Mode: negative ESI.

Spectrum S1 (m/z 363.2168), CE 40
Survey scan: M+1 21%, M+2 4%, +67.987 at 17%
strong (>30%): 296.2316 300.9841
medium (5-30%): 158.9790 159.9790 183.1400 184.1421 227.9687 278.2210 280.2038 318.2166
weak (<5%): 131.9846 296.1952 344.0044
Tentative composition C19H32NaO5-. This ion alone may not settle the call. Some main peaks are unassigned, so the spectrum may be mixed. Observed at 469 s.

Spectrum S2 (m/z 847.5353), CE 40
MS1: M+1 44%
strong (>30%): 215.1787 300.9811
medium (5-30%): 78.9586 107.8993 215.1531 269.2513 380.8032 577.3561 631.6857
Tentative composition C44H80O13P-. This scan alone may not settle the call. Observed at 469 s.

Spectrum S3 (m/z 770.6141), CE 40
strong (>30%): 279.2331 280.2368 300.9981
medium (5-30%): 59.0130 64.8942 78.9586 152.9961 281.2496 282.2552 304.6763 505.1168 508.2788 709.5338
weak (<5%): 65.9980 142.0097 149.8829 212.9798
Tentative composition C44H84NO9-. The spectrum may be mixed. Observed at 469 s.

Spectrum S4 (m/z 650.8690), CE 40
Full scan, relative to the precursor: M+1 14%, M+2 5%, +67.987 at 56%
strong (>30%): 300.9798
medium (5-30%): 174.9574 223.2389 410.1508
Reads as inorganic or metal-containing ion. Confidence 0.65. Observed at 470 s.

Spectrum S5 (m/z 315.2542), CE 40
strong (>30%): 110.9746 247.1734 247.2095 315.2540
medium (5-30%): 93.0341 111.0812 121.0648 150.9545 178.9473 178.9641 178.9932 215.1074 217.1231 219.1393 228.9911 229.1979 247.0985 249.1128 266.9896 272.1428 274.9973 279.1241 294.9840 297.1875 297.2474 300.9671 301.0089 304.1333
Tentative composition C18H35O4-. The spectrum may be mixed. Observed at 470 s.

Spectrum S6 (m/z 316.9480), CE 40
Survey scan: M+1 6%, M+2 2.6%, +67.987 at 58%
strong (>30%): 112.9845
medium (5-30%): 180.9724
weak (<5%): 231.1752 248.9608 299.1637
Probably not a sample metabolite as such: salt cluster ion, C5HO6F6Na2-. Confidence 0.95. Observed at 470 s.

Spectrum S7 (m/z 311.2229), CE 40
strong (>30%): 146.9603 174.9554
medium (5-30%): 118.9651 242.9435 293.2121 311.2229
Composition C18H31O4-; not identified further. This ion alone may not settle the call. Some main peaks are unassigned, so the spectrum may be mixed. The spectrum may be mixed. Observed at 470 s.

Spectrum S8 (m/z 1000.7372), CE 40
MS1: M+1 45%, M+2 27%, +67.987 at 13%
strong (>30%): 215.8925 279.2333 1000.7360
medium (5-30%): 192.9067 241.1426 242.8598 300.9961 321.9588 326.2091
Tentative composition C59H103NO9P-. This scan alone may not settle the call. Observed at 470 s.

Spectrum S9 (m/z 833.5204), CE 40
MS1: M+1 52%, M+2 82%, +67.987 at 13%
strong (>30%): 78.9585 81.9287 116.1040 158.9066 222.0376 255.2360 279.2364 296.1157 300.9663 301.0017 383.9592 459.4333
Composition C43H78O13P-; not identified further. This scan alone may not settle the call. Observed at 471 s.

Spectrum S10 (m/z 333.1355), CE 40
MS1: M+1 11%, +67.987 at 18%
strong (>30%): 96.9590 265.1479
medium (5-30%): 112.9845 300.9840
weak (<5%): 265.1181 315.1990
Composition C13H26NaO6S-; not identified further. This ion alone may not settle the call. Observed at 471 s.

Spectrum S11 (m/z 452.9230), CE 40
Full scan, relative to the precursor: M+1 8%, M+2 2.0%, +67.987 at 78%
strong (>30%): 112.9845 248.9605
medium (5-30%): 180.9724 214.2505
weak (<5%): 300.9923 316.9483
Reads as inorganic or metal-containing ion. Confidence 0.80. Observed at 471 s.

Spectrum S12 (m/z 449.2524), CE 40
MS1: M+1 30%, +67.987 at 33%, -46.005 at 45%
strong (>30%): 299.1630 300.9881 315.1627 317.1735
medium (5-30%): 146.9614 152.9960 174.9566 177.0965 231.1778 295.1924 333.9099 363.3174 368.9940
Tentative composition C23H38NaO7-. This ion alone may not settle the call. Observed at 471 s.

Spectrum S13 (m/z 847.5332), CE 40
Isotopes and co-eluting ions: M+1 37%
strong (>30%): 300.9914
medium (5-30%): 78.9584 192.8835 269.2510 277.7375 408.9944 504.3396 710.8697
Tentative composition C44H80O13P-. This scan alone may not settle the call. Observed at 472 s.

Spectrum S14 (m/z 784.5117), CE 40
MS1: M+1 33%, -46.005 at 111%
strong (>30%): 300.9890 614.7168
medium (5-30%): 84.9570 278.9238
Tentative composition C42H75NO10P-. This scan alone may not settle the call. Confidence 0.83. Observed at 472 s.

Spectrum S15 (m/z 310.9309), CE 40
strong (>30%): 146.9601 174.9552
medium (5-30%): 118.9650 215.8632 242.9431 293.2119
Reads as inorganic or metal-containing ion. Confidence 0.80. The spectrum may be mixed. Observed at 473 s.

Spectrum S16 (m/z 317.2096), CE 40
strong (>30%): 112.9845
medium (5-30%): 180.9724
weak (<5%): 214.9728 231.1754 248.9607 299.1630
Tentative composition C18H30NaO3-. This ion alone may not settle the call. Some main peaks are unassigned, so the spectrum may be mixed. The spectrum may be mixed. Observed at 473 s.

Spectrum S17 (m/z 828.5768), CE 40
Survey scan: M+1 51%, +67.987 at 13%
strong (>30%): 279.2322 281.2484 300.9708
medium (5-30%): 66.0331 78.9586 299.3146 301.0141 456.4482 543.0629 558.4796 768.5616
Composition C45H83NO10P-; not identified further. Observed at 473 s.

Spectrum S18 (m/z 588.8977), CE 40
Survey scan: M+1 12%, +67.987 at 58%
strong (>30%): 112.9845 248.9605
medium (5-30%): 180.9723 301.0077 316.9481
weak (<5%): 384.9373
Reads as inorganic or metal-containing ion. Confidence 0.80. Observed at 473 s.

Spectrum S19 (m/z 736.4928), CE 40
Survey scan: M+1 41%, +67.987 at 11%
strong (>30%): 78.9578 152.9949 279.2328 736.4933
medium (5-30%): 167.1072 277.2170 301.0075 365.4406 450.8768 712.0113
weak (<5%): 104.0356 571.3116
Composition C41H71NO8P-; not identified further. Observed at 473 s.

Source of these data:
Organism or sample type: Triticum aestivum
Instrument: Thermo Q Exactive HF-X Orbitrap
Study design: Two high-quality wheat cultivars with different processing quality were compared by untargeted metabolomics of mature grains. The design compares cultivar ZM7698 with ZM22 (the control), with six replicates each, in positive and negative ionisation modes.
Material: grain
Method: negative polarity, C18
Strain: Zhoumai 22
Extract: 80% methanol
Sample: sample source: wheat grains
Dataset: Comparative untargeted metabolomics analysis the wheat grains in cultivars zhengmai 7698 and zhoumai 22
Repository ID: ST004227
